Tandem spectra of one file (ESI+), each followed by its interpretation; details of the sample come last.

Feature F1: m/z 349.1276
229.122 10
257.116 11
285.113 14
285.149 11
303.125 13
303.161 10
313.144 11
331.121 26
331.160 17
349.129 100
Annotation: C18H21O7+; most likely C18H20O7 as [M+H]+. No structure assigned. Estimated probability 0.80. Retention time: 4.2 min.

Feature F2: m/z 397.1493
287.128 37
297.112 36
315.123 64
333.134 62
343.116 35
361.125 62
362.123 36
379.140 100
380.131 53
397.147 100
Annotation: Precursor loses H2O to 379.140, CH2O2 + H2O to 333.134. Retention time: 4.0 min.

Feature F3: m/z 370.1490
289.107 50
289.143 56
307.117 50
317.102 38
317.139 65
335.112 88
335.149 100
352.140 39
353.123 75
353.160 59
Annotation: Precursor loses NH3 to 353.123, H2O to 352.140, H2O + NH3 to 335.112. The ion is C17H24NO8+. Estimated probability 0.99. Retention time: 4.2 min.

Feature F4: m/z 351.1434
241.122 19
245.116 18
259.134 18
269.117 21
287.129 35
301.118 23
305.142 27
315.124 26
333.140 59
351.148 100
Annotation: No confident match or formula. Retention time: 4.1 min.

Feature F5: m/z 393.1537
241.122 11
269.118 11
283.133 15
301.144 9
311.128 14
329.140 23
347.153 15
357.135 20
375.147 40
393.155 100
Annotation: The ion is C20H25O8+. Estimated probability 1.00. Retention time: 4.2 min.

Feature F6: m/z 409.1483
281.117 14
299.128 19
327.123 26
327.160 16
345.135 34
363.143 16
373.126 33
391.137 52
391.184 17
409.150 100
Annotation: Precursor loses H2O to 391.137, CH2O2 to 363.143. The ion is C20H25O9+. Estimated probability 1.00. Retention time: 4.1 min.

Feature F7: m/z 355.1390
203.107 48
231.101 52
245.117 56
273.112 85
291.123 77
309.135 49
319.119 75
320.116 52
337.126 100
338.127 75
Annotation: Precursor loses 2 H2O to 319.119, CH2O2 + H2O to 291.123. Retention time: 4.0 min.

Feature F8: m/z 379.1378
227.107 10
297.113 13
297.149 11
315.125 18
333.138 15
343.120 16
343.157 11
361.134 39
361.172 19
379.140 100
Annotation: Tentative composition C19H23O8+. This scan alone may not settle the call. Retention time: 3.9 min.

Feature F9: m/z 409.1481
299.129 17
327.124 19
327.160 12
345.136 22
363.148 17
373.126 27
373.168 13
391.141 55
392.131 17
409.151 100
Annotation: The ion is C20H25O9+. This scan alone may not settle the call. Retention time: 3.8 min.

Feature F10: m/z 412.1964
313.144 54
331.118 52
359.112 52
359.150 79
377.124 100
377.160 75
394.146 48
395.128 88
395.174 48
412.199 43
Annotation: Precursor loses H2O + NH3 to 377.160. C20H30NO8+; most likely C20H26O8 as [M+NH4]+. No structure assigned. Estimated probability 0.94. Retention time: 3.7 min.

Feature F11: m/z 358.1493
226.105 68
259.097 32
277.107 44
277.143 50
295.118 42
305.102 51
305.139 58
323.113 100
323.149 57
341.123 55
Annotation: Precursor loses NH3 to 341.123, H2O + NH3 to 323.113. C16H24NO8+; most likely C16H20O8 as [M+NH4]+. No structure assigned. This scan alone may not settle the call. Estimated probability 0.92. Retention time: 3.8 min.

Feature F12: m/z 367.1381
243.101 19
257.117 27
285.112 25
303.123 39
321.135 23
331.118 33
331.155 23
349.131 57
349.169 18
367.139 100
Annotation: Precursor loses CH2O2 + H2O to 303.123. C18H23O8+; most likely C18H22O8 as [M+H]+. No structure assigned. Estimated probability 0.89. Retention time: 4.1 min.

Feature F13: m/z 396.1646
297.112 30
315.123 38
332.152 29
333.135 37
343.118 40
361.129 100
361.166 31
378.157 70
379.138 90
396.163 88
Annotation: Precursor loses NH3 to 379.138, H2O + NH3 to 361.129. Retention time: 3.9 min.

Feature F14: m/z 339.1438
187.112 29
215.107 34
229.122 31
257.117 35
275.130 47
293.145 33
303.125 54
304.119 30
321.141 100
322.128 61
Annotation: No confident match or formula. Retention time: 3.8 min.

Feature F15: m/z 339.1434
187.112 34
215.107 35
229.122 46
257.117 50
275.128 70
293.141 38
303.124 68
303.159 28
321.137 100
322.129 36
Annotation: Precursor loses 2 H2O to 303.124, CH2O2 + H2O to 275.128. Retention time: 4.2 min.

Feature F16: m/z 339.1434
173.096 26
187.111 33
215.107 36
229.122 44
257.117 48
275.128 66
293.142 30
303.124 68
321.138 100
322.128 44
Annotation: Precursor loses CH2O2 + H2O to 275.128. Retention time: 4.0 min.

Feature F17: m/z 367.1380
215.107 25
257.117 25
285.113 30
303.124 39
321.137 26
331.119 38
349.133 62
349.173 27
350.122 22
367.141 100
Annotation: Unknown. Retention time: 3.9 min.

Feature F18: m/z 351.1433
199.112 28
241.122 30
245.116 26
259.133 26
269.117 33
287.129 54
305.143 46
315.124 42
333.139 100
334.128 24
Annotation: Not annotated. Retention time: 4.0 min.

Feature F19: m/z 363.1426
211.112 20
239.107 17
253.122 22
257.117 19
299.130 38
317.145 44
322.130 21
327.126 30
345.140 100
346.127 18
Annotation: Not annotated. Retention time: 3.8 min.

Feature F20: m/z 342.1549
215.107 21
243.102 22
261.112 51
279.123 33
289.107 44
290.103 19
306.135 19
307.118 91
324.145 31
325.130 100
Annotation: Precursor loses H2O to 324.145, H2O + NH3 to 307.118. Retention time: 3.7 min.

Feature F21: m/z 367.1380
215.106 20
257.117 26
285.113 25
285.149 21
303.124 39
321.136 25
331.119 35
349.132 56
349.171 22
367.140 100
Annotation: C18H23O8+; most likely C18H22O8 as [M+H]+. No structure assigned. Estimated probability 0.89. Retention time: 4.0 min.

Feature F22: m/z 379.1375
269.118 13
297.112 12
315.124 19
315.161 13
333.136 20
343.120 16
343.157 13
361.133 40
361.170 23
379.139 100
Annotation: The ion is C19H23O8+. Estimated probability 0.98. Retention time: 4.1 min.

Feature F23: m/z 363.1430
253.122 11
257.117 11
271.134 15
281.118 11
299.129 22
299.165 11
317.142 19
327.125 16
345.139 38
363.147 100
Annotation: No confident match or formula. Retention time: 4.2 min.

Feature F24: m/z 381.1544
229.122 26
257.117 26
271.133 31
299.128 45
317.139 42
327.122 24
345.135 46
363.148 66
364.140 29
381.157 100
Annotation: Precursor loses 2 H2O to 345.135, 3 H2O to 327.122, CH2O2 + H2O to 317.139. Retention time: 4.2 min.

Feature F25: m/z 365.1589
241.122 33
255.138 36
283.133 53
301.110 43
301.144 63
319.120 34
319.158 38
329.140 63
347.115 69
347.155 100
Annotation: Unknown. Retention time: 4.0 min.

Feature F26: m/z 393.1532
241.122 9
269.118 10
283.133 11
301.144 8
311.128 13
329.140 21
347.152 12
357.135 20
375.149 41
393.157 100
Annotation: Unassigned. Retention time: 4.0 min.

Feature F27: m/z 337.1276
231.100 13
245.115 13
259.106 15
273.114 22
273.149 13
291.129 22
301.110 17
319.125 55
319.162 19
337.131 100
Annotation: No annotation. Retention time: 3.8 min.

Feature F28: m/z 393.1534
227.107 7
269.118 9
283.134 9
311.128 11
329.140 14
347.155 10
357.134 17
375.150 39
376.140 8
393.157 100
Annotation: Unknown. Retention time: 3.8 min.

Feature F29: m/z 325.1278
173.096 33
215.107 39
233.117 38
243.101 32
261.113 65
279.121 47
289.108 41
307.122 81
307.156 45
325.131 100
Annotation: Precursor loses 2 H2O to 289.108, CH2O2 + H2O to 261.113. Retention time: 4.1 min.

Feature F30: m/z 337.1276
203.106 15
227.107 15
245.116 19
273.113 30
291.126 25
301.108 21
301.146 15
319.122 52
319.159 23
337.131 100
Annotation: No confident match or formula. Retention time: 4.1 min.

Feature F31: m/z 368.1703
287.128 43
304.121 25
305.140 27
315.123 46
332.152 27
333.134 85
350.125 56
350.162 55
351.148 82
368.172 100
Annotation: Precursor loses H2O + NH3 to 333.134. The ion is C18H26NO7+. Another ion of the same compound would help confirm this. Retention time: 3.7 min.

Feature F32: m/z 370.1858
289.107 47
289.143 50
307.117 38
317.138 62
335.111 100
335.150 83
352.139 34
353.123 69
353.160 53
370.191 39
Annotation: Precursor loses NH3 to 353.160, H2O + NH3 to 335.150. C18H28NO7+; most likely C18H24O7 as [M+NH4]+. No structure assigned. Estimated probability 0.98. Retention time: 4.0 min.

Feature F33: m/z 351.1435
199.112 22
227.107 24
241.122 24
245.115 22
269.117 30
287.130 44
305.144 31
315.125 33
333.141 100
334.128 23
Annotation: Unassigned. Retention time: 3.8 min.

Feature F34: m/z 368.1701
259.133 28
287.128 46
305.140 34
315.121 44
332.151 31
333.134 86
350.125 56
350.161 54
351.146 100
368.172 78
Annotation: Precursor loses H2O + NH3 to 333.134. C18H26NO7+; most likely C18H22O7 as [M+NH4]+. No structure assigned. Retention time: 3.9 min.

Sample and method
Source given for the study: environmental samples
Instrument: Q Exactive
Extract: solid phase extraction (PPL), methanol
Material: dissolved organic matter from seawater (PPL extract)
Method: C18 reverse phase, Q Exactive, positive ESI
Project: Lab ETNP 2017 and 2018
Accession: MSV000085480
